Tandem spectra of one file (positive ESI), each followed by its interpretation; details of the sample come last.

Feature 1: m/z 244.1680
112.963[9]; 120.084[13]; 121.098[10]; 130.068[17]; 131.074[11]; 146.059[14]; 147.070[16]; 158.069[13]; 159.068[383]; 160.073[88]; 161.078[10]; 162.059[17]; 168.080[55]; 172.074[151] = C11H10NO+ loss of C5H12; 173.079[48]; 174.092[11]; 175.063[31]; 183.138[6]; 184.074[75]; 185.080[86]; 186.090[24] = C12H12NO+ loss of C4H10; 187.089[10]; 188.075[21]; 194.093[10]; 198.077[20]; 199.089[11]; 208.037[14]; 208.111[17]; 242.154[119]; 244.169[999] = C16H22NO+ (precursor)
Identity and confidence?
Ion formula probably C16H22NO+. A better scan would help confirm this. Retention time: 3.8 min.

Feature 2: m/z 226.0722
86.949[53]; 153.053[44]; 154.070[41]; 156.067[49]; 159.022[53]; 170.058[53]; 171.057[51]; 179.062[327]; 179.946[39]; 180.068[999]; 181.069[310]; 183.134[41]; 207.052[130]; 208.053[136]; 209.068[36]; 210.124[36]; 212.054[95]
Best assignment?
[M+H]+ of C13H8N2O2, probably phenazine-1-carboxylic acid, O=C(O)c1cccc2nc3ccccc3nc12. The selected precursor is its M+1 isotope peak. Retention time: 3.8 min.

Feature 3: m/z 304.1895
130.062[64]; 134.061[55] = C8H8NO+; 146.072[138]; 147.063[48]; 158.059[71] = C10H8NO+; 159.067[257]; 161.079[73]; 162.056[138] = C9H8NO2+; 163.059[57]; 172.076[193] = C11H10NO+; 176.075[62]; 177.070[55]; 183.066[78]; 184.074[209]; 185.081[64]; 186.059[83]; 187.055[80]; 188.071[106] = C11H10NO2+; 189.082[55]; 198.093[85]; 199.098[51]; 201.076[80]; 210.084[69]; 212.103[76]; 214.084[67]; 216.113[46]; 218.085[48]; 244.191[48]; 270.189[73]; 284.217[46]; 286.183[999] = C18H24NO2+ loss of H2O; 287.185[285]; 288.175[122]; 301.361[80]; 302.197[60]; 304.190[158] = C18H26NO3+ (precursor)
What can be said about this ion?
Ion formula C18H26NO3+; adduct and structure open. Class: Quinolines and derivatives. A better scan would help confirm this. Retention time: 3.9 min.

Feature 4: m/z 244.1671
84.044[27] = C4H6NO+; 93.056[27]; 154.070[27]; 157.051[23]; 159.067[434]; 160.069[71]; 161.087[21]; 166.980[25]; 172.074[114] = C11H10NO+ loss of C5H12; 173.078[71]; 173.929[27]; 175.060[44]; 177.028[23]; 185.083[66]; 186.057[67]; 187.107[26]; 198.056[32]; 218.142[45]; 231.948[30]; 242.153[39]; 244.168[999] = C16H22NO+ (precursor)
Identity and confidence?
Ion C16H22NO+, likely [M+H]+ of C16H21NO; structure open. Class: Quinolines and derivatives. Retention time: 4.0 min.

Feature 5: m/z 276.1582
91.050[51]; 99.993[50]; 116.053[35]; 120.048[42]; 132.040[112]; 134.053[60]; 143.093[103]; 144.072[42]; 146.060[259] = C9H8NO+; 147.067[167]; 154.973[35]; 159.071[329]; 160.044[89]; 161.068[44]; 162.054[141] = C9H8NO2+; 163.058[44]; 172.076[146] = C11H10NO+; 173.084[64]; 175.063[999]; 176.065[109]; 178.050[109] = C9H8NO3+ loss of C7H14; 186.087[115]; 187.094[35]; 188.071[137] = C11H10NO2+ loss of C5H12O; 189.076[80]; 197.034[42]; 199.098[54]; 202.083[207]; 203.087[76]; 214.108[68]; 215.129[35]; 228.106[42]; 230.126[35]; 257.158[63]; 274.182[511]; 276.155[233]
What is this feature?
Ion C16H22NO3+, likely [M+H]+ of C16H21NO3; structure open. Class: Quinolines and derivatives. Retention time: 4.1 min.
Structure candidates for C16H21NO3 [M+H]+, most likely first: 3-hydroxy-2-(7-hydroxyheptyl)-1H-quinolin-4-one, OCCCCCCCc1nc2ccccc2c(O)c1O (in silico), p=11% | other, p=89%

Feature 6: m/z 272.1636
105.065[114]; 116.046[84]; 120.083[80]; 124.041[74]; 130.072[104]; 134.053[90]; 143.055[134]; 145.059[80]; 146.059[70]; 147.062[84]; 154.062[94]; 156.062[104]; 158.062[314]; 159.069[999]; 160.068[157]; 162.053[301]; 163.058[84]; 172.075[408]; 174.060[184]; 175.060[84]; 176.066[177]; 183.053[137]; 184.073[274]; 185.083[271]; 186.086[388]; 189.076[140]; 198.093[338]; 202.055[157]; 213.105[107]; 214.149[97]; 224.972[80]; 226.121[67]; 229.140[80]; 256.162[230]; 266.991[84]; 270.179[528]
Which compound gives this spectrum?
Ion C17H22NO2+, likely [M+H]+ of C17H21NO2; structure open. Some main peaks are unassigned, so the spectrum may be mixed. Retention time: 4.1 min.

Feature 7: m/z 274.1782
64.081[30]; 104.036[44]; 129.038[34]; 130.069[37]; 132.048[36]; 143.071[30]; 145.051[35]; 146.061[79] = C9H8NO+; 147.066[108]; 158.063[71]; 159.067[516]; 160.071[127]; 161.030[49]; 162.054[141] = C9H8NO2+; 172.077[179] = C11H10NO+; 173.081[89]; 175.062[828]; 176.068[96]; 184.067[27]; 186.092[226] = C12H12NO+ loss of C5H12O; 188.068[210]; 189.075[36]; 191.059[27]; 192.056[35]; 198.093[173]; 200.082[77]; 201.113[36]; 202.086[226] = C12H12NO2+ loss of C5H12; 215.098[37]; 229.170[29]; 230.113[46]; 234.957[31]; 258.147[42] = C16H20NO2+ loss of CH4; 269.916[41]; 272.171[91]; 274.181[999] = C17H24NO2+ (precursor)
Identity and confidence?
Ion C17H24NO2+, likely [M+H]+ of C17H23NO2; structure open. Class: Quinolines and derivatives. Retention time: 4.1 min.
Structure candidates for C17H23NO2 [M+H]+, most likely first: 1-hydroxy-2-octylquinolin-4-one, CCCCCCCCc1cc(=O)c2ccccc2n1O, p=22% | 2-n-octyl-4-hydroxyquinoline N-oxide, CCCCCCCCc1cc(O)c2ccccc2[n+]1[O-], p=8% | 2-heptyl-1-methoxy-4(1H)-quinolinone, CCCCCCCc1cc(=O)c2ccccc2n1OC, p=6% | other, p=64%

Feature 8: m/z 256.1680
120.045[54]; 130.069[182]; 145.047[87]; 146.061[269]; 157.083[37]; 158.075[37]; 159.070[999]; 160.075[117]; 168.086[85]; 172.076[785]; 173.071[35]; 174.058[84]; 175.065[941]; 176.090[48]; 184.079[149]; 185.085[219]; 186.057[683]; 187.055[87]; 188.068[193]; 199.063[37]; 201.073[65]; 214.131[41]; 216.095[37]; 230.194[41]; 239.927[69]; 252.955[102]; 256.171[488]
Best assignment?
Ion formula probably C17H22NO+. A better scan would help confirm this. Retention time: 4.1 min.

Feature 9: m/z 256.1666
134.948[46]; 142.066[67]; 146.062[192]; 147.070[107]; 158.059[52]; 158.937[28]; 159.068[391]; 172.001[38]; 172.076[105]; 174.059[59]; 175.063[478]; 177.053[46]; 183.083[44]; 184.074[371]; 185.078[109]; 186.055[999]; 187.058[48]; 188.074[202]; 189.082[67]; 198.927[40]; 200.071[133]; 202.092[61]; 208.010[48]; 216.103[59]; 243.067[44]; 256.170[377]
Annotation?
Likely calcium adduct ion: CaC13H28O2+. Retention time: 4.2 min.

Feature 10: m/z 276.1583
120.049[31]; 132.046[28]; 143.972[30]; 145.052[27]; 146.058[135] = C9H8NO+; 147.067[142]; 148.074[40] = C9H10NO+; 149.079[21]; 158.056[87]; 159.069[278]; 160.069[90]; 162.059[64]; 164.069[29]; 172.075[99] = C11H10NO+; 173.076[56]; 174.056[24]; 175.062[999]; 176.066[215]; 177.062[28]; 178.047[78]; 186.094[207]; 187.089[29]; 188.070[140] = C11H10NO2+ loss of C5H12O; 189.077[102]; 190.083[53]; 191.016[22]; 200.107[24]; 202.086[275] = C12H12NO2+ loss of C4H10O; 213.926[24]; 214.120[29]; 216.118[23]; 243.157[48]; 258.151[41] = C16H20NO2+ loss of H2O; 273.189[36]; 274.182[721]; 276.161[354] = C16H22NO3+ (precursor)
Best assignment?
Ion C16H22NO3+, likely [M+H]+ of C16H21NO3; structure open. Class: Quinolines and derivatives. Retention time: 4.2 min.
Structure candidates, most likely first: 2-heptyl-1,3-dihydroxyquinolin-4-one, CCCCCCCc1c(O)c(=O)c2ccccc2n1O as [M+H]+, p=14% | 1-hydroxy-2-(7-hydroxyheptyl)quinolin-1-ium-4-ol, OCCCCCCCc1cc(O)c2ccccc2[n+]1O as [M+H]+, p=11% | 3-hydroxy-2-(7-hydroxyheptyl)-1H-quinolin-4-one, OCCCCCCCc1nc2ccccc2c(O)c1O as [M+H]+ (in silico), p=11% | other, p=64%

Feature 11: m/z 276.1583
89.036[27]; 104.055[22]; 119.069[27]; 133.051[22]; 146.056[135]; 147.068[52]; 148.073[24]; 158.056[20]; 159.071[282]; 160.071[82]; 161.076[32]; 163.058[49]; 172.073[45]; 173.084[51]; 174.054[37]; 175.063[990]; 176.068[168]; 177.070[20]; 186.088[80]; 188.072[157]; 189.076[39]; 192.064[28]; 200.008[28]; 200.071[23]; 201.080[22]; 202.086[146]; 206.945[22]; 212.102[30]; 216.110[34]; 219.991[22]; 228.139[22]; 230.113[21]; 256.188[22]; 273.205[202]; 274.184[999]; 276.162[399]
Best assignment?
Ion formula C16H22NO3+; adduct and structure open. Retention time: 4.3 min.

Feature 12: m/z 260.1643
130.064[9]; 133.051[9]; 146.059[52] = C9H8NO+; 147.068[88]; 148.069[8]; 159.063[7]; 162.057[11]; 174.056[9]; 175.061[320]; 176.067[52]; 177.070[5]; 186.052[62]; 187.058[12]; 188.071[67] = C11H10NO2+ loss of C5H12; 189.079[18]; 190.080[6]; 192.065[9]; 200.069[5]; 201.074[13]; 202.085[9]; 214.084[5]; 258.147[49]; 260.165[999] = C16H22NO2+ (precursor)
Best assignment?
Ion C16H22NO2+, likely [M+H]+ of C16H21NO2; structure open. Retention time: 4.3 min.
Structure candidates for C16H21NO2 [M+H]+, most likely first: 2-heptyl-3-hydroxy-4(1H)-Quinolone, CCCCCCCc1nc2ccccc2c(O)c1O, p=39% | other, p=61%

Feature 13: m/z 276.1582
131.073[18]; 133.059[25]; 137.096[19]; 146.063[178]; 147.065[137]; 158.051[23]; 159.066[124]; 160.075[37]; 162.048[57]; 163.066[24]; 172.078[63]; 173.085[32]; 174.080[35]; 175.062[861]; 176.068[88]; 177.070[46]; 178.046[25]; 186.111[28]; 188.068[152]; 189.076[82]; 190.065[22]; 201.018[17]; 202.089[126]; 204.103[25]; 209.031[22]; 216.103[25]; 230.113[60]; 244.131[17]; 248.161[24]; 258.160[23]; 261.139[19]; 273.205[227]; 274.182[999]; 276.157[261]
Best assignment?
Ion C16H22NO3+, likely [M+H]+ of C16H21NO3; structure open. Some main peaks are unassigned, so the spectrum may be mixed. Retention time: 4.3 min.

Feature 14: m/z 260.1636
93.068[6]; 103.050[6]; 118.067[13] = C8H8N+; 130.069[9]; 131.074[7]; 136.076[8]; 140.113[7]; 142.066[9]; 146.060[71] = C9H8NO+; 147.070[76]; 148.080[8]; 156.987[7]; 159.062[6]; 160.069[7]; 169.818[7]; 171.058[6]; 172.051[7]; 174.055[7]; 175.062[274]; 176.066[67]; 177.081[7]; 186.054[77]; 187.064[11]; 188.072[65] = C11H10NO2+ loss of C5H12; 189.075[21]; 190.090[7]; 192.065[6]; 200.091[6]; 202.096[15]; 213.013[7]; 214.159[15] = C15H20N+ loss of CH2O2; 230.126[5]; 238.133[6]; 252.949[7]; 258.153[35]; 260.165[999] = C16H22NO2+ (precursor)
What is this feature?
Ion C16H22NO2+, likely [M+H]+ of C16H21NO2; structure open. Retention time: 4.5 min.
Structure candidates for C16H21NO2 [M+H]+, most likely first: 2-heptyl-3-hydroxy-4(1H)-Quinolone, CCCCCCCc1nc2ccccc2c(O)c1O, p=38% | other, p=62%

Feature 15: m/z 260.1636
81.051[5]; 93.056[7]; 130.080[8]; 144.094[6]; 146.062[74]; 147.067[68]; 148.065[10]; 159.078[5]; 162.059[5]; 172.068[8]; 174.045[8]; 175.062[282]; 176.067[42]; 177.078[6]; 178.072[5]; 183.059[8]; 184.076[9]; 186.056[56]; 187.056[27]; 188.006[7]; 188.072[53] = C11H10NO2+ loss of C5H12; 189.072[20]; 190.069[5]; 200.078[5]; 202.086[23] = C12H12NO2+ loss of C4H10; 243.166[6]; 247.931[14]; 251.739[7]; 258.148[46]; 260.163[999] = C16H22NO2+ (precursor)
What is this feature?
Ion C16H22NO2+, likely [M+H]+ of C16H21NO2; structure open. Retention time: 4.5 min.
Structure candidates for C16H21NO2 [M+H]+, most likely first: 2-heptyl-3-hydroxy-4(1H)-Quinolone, CCCCCCCc1nc2ccccc2c(O)c1O, p=38% | other, p=62%

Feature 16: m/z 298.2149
105.072[7]; 130.062[23]; 132.039[8]; 136.061[5]; 137.044[6]; 144.079[5]; 145.053[6]; 156.038[6]; 158.060[30] = C10H8NO+; 159.068[256]; 160.073[50]; 161.075[9]; 162.056[10]; 168.080[10]; 172.075[312] = C11H10NO+; 173.082[85]; 174.084[11]; 183.070[14]; 184.075[64] = C12H10NO+; 185.081[19]; 186.092[33] = C12H12NO+; 187.092[17]; 196.078[13]; 197.083[10]; 198.090[62] = C13H12NO+; 199.103[7]; 200.104[10]; 210.089[17]; 211.092[6]; 212.106[12]; 214.115[13]; 225.110[5]; 242.908[6]; 271.196[6]; 296.200[54]; 298.217[999] = C20H28NO+ (precursor)
What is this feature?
[M+H]+ of C20H27NO; a weak lead is CCCCCCCCC=CCc1cc(=O)c2ccccc2[nH]1 or something close to it. Class: Quinolines and derivatives. Retention time: 4.5 min.
Structure candidates for C20H27NO [M+H]+, most likely first: CCCCCCCCC=CCc1cc(=O)c2ccccc2[nH]1, p=51% | 2-[(E)-dec-1-enyl]-1-methylquinolin-4-one, CCCCCCCCC=Cc1cc(=O)c2ccccc2n1C, p=6% | 2-octyl-1-prop-1-enylquinolin-4-one, CC=Cn1c(CCCCCCCC)cc(=O)c2ccccc21, p=4% | other, p=39%

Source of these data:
Source: Pseudomonas aeruginosa
Instrument: microTOF LC
Study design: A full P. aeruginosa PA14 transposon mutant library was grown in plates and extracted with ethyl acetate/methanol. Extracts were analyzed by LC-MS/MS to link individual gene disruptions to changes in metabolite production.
Extract: ethyl acetate/methanol
Genotype: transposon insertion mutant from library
Strain: PA14
Dataset: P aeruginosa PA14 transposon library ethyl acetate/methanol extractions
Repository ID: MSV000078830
